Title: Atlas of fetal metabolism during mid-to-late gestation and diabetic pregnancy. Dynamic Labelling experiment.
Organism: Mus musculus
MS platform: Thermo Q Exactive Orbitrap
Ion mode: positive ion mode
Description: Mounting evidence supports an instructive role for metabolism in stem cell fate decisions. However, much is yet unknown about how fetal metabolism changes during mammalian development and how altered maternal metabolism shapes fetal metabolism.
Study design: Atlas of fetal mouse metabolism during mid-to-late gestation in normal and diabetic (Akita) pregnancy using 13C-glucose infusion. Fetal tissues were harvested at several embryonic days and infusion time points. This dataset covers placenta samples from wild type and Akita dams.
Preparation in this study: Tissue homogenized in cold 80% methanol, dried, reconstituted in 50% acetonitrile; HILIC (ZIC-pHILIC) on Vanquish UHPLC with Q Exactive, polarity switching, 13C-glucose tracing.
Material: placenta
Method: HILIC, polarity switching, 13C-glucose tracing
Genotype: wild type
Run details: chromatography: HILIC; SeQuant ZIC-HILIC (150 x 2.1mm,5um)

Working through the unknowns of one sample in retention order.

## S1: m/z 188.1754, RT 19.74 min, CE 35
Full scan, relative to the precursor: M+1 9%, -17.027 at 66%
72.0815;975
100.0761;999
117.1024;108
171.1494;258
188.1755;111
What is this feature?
[M+H]+ of C9H21N3O; best candidate, uncertain: N1-Acetylspermidine, CC(=O)NCCCNCCCCN.
Structure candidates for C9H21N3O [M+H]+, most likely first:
  N1-Acetylspermidine, CC(=O)NCCCNCCCCN 0.52
  N8-Acetylspermidine, CC(=O)NCCCCNCCCN 0.06
  none of these 0.42
Fragment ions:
  m/z 188.1755 C9H22N3O+ precursor
  m/z 171.1494 C9H19N2O+
  m/z 117.1024 C5H13N2O+
  m/z 100.0761 C5H10NO+
  m/z 72.0815 C4H10N+

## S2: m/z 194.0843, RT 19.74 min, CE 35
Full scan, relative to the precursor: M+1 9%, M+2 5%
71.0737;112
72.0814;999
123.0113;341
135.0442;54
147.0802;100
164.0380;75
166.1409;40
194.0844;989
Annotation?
Best ion formula, uncertain: C7H16NO3S+.
Fragment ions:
  m/z 194.0844 C7H16NO3S+ precursor
  m/z 164.0380 C5H10NO3S+
  m/z 123.0113 C3H7O3S+
  m/z 72.0814 C4H10N+

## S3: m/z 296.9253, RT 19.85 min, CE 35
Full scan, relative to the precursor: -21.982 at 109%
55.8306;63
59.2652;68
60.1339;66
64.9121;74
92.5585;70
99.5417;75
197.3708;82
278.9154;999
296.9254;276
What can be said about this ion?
Best ion formula, uncertain: C5H7NaO7PS2+. A better scan would help confirm this.
Fragment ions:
  m/z 296.9254 C5H7NaO7PS2+ precursor
  m/z 278.9154 C5H5NaO6PS2+

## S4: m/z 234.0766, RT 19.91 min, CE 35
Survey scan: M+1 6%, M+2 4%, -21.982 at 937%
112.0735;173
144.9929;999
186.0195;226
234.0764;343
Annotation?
[M+Na]+ of C7H17NO4S; best candidate, uncertain: C[N+](C)(CCO)CCCS(=O)(=O)[O-].
Structure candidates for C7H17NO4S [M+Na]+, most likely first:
  C[N+](C)(CCO)CCCS(=O)(=O)[O-] 0.53
  none of these 0.47
Fragment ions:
  m/z 234.0764 C7H17NNaO4S+ precursor
  m/z 144.9929 C3H6NaO3S+
  m/z 112.0735 C4H11NNaO+

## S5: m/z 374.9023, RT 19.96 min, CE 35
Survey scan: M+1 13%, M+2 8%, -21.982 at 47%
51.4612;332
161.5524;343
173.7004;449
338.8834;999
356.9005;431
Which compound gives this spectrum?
Likely inorganic or metal-containing ion.

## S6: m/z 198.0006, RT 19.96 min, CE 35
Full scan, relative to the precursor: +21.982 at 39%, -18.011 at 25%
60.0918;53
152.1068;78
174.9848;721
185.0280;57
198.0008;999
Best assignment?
Likely inorganic or metal-containing ion. A better scan would help confirm this.

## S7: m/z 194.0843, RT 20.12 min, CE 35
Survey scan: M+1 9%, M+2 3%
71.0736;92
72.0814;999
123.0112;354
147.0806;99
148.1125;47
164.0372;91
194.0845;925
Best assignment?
Best ion formula, uncertain: C7H16NO3S+.
Fragment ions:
  m/z 194.0845 C7H16NO3S+ precursor
  m/z 164.0372 C5H10NO3S+
  m/z 123.0112 C3H7O3S+
  m/z 72.0814 C4H10N+

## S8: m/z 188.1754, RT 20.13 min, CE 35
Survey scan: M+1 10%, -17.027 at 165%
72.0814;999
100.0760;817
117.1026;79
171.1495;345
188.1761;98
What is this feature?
[M+H]+ of C9H21N3O; best candidate, uncertain: N1-Acetylspermidine, CC(=O)NCCCNCCCCN. Class: Carboximidic acids and derivatives.
Structure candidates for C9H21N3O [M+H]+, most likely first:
  N1-Acetylspermidine, CC(=O)NCCCNCCCCN 0.52
  N8-Acetylspermidine, CC(=O)NCCCCNCCCN 0.06
  none of these 0.42
Fragment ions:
  m/z 188.1761 C9H22N3O+ precursor
  m/z 171.1495 C9H19N2O+
  m/z 117.1026 C5H13N2O+
  m/z 100.0760 C5H10NO+
  m/z 72.0814 C4H10N+

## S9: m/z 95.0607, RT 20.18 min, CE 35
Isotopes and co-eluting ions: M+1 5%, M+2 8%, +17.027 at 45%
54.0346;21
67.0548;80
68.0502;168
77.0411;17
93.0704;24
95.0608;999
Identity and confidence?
Likely formula C5H6N2 ([M+H]+, ion C5H7N2+).
Structure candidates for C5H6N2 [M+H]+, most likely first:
  2-methylpyrazine, Cc1cnccn1 0.18
  1-Vinylimidazole, C=Cn1ccnc1 0.07
  none of these 0.75
Fragment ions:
  m/z 95.0608 C5H7N2+ precursor
  m/z 68.0502 C4H6N+
  m/z 54.0346 C3H4N+

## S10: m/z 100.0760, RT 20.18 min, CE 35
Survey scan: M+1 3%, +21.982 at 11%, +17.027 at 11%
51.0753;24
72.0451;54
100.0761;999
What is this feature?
Ion formula C5H10NO+; adduct and structure open. A better scan would help confirm this.
Fragment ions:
  m/z 100.0761 C5H10NO+ precursor
  m/z 72.0451 C3H6NO+

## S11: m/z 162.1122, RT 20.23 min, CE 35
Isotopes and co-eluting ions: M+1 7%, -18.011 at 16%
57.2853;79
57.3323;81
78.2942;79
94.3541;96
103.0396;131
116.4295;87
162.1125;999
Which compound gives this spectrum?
Ion formula C7H16NO3+; adduct and structure open. A better scan would help confirm this.

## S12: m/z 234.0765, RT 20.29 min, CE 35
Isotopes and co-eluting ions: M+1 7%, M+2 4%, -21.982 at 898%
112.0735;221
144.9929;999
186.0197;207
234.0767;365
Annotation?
[M+Na]+ of C7H17NO4S; best candidate, uncertain: C[N+](C)(CCO)CCCS(=O)(=O)[O-]. Class: Organic sulfonic acids and derivatives.
Structure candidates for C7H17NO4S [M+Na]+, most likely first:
  C[N+](C)(CCO)CCCS(=O)(=O)[O-] 0.53
  none of these 0.47
Fragment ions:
  m/z 234.0767 C7H17NNaO4S+ precursor
  m/z 144.9929 C3H6NaO3S+
  m/z 112.0735 C4H11NNaO+

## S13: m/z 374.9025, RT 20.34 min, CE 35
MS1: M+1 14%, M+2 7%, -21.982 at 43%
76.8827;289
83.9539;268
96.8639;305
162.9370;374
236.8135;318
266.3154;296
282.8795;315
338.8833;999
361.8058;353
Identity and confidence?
Likely inorganic or metal-containing ion.

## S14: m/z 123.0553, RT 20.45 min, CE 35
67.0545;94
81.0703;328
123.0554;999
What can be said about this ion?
Ion formula C6H7N2O+; adduct and structure open. A better scan would help confirm this. The spectrum may be mixed.

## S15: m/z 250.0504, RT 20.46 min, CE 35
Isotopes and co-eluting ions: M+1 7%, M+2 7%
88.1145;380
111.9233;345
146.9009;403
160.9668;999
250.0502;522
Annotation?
Likely inorganic or metal-containing ion.
